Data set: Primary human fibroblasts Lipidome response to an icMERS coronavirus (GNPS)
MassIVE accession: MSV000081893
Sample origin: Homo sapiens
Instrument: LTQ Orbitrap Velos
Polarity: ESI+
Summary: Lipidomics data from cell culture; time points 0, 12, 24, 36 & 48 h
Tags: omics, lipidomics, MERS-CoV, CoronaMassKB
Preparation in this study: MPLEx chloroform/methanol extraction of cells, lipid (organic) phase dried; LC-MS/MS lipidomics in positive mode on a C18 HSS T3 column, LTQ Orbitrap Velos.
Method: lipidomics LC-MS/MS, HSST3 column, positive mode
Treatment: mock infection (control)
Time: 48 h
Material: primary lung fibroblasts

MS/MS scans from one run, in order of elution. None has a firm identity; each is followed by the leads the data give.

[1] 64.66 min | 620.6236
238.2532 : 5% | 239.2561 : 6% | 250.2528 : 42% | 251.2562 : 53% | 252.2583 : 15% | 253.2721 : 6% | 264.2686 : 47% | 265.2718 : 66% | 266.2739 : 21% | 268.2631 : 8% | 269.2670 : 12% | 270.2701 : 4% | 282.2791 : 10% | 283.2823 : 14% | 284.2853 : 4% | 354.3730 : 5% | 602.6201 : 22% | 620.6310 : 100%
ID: Best ion formula, uncertain: C41H80NO2+. What was isolated is the M+2 isotope of that ion.

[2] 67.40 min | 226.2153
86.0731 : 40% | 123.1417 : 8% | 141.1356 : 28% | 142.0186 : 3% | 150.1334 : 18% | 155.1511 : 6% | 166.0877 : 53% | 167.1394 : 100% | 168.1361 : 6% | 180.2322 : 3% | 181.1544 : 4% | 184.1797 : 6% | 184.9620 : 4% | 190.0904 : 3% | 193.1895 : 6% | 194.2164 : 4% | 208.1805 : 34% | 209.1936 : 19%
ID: Best ion formula, uncertain: C14H28NO+. This scan alone may not settle the call. Much of the strong signal is not assigned to this ion.

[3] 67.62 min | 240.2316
100.1053 : 49% | 123.1576 : 5% | 134.1126 : 2% | 136.0862 : 5% | 140.1284 : 2% | 141.1516 : 13% | 164.1357 : 16% | 180.1568 : 12% | 181.1583 : 100% C12H21O+ (C3H9N lost) | 182.0681 : 6% | 194.2395 : 5% | 212.1185 : 4% | 222.2304 : 13%
ID: Best ion formula, uncertain: C15H30NO+.

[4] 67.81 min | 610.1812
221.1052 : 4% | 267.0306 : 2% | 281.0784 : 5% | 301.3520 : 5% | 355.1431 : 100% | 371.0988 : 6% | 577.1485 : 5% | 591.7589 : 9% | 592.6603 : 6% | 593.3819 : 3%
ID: Reads as siloxane background ion. This scan alone may not settle the call.

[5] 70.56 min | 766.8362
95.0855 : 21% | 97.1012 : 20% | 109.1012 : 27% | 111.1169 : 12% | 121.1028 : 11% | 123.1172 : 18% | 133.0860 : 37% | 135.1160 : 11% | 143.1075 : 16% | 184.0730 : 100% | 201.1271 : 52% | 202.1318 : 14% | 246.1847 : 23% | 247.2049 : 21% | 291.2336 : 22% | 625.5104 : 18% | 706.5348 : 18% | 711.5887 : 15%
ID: Fragments with one fitting formula: 121.1028 C9H13+, 111.1169 C8H15+, 97.1012 C7H13+. Formula: undetermined. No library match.

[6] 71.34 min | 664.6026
369.3889 : 31% | 551.3701 : 3% | 552.4227 : 14% | 607.5643 : 13% | 608.5434 : 100% C41H70NO2+ (C4H8 lost) | 629.6740 : 11% | 646.7780 : 17% | 647.7263 : 14%
ID: Best ion formula, uncertain: C45H78NO2+. This scan alone may not settle the call.

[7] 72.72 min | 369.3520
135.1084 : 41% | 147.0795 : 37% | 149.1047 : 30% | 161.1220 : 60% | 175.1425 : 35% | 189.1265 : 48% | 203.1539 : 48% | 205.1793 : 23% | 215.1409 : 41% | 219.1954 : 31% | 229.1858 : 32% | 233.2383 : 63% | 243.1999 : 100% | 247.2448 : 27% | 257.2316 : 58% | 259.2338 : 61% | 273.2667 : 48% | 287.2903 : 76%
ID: Ion formula C27H45+; adduct and structure open. This scan alone may not settle the call. Much of the strong signal is not assigned to this ion.

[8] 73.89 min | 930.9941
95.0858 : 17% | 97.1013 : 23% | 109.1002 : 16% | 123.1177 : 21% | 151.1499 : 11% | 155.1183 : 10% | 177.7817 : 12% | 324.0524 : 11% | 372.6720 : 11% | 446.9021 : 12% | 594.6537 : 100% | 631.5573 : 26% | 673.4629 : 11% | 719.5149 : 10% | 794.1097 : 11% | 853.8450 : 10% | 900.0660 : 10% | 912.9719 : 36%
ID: Fragments with one fitting formula: 151.1499 C11H19+, 123.1177 C9H15+, 97.1013 C7H13+. Formula: undetermined. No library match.

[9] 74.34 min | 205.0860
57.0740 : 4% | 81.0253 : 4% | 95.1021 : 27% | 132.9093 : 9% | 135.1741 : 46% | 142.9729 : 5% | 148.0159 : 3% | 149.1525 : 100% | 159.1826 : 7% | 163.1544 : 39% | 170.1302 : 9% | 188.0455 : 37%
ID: Best ion formula, uncertain: C12H13O3+. This scan alone may not settle the call. Much of the strong signal is not assigned to this ion.

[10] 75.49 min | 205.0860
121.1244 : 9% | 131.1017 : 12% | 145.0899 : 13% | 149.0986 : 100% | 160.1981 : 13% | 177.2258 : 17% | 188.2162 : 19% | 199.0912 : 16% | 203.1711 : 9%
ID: Best ion formula, uncertain: C12H13O3+. This scan alone may not settle the call. Much of the strong signal is not assigned to this ion.

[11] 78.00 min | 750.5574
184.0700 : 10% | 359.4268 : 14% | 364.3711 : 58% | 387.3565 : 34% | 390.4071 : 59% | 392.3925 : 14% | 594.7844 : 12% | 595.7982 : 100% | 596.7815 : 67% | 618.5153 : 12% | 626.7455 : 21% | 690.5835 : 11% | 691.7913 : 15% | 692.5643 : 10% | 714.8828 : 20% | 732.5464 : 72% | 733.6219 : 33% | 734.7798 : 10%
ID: Precursor loses H2O to 732.5464, C5H8O4 to 618.5153. Formula: undetermined. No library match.

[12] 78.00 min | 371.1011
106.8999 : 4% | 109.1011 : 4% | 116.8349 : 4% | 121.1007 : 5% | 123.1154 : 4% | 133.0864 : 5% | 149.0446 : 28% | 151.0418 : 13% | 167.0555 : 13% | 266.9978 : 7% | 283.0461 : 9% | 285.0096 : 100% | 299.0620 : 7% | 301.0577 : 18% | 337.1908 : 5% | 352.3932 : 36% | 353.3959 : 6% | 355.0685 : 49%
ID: Reads as siloxane background ion. This scan alone may not settle the call.

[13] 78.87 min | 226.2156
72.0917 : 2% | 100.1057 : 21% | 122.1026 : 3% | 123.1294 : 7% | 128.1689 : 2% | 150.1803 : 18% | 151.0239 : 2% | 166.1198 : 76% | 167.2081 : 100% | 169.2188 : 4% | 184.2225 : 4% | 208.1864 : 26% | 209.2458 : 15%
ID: Best ion formula, uncertain: C14H28NO+. This scan alone may not settle the call. Much of the strong signal is not assigned to this ion.

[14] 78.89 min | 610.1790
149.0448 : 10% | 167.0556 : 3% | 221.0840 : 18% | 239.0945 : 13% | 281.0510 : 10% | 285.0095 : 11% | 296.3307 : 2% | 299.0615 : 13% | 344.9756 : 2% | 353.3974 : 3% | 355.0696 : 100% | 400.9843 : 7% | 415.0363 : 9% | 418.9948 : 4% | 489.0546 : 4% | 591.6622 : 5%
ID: Reads as siloxane background ion.

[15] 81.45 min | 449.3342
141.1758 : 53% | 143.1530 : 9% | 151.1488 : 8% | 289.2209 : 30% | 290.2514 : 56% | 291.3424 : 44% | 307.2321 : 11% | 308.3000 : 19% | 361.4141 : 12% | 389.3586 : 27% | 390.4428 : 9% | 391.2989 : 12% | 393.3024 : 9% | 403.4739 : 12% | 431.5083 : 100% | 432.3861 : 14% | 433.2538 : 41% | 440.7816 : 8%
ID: Fragments with one fitting formula: 151.1488 C11H19+, 143.1530 C8H19N2+. Formula: undetermined. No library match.
